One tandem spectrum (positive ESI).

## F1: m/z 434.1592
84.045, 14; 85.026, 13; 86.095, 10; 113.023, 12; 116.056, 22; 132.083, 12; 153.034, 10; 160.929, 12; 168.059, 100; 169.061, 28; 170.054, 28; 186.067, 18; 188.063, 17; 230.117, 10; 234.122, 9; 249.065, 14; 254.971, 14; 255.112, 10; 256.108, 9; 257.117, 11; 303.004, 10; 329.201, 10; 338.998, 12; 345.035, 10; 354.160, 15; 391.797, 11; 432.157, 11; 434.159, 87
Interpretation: Tentative composition C19H29ClNO8+. This scan alone may not settle the call. Retention 143 s.

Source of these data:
Source: Homo sapiens
MS platform: maXis 4G
Preparation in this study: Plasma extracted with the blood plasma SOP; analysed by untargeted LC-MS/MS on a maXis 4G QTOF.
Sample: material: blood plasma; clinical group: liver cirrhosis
Study: Nobel twin study blood plasma
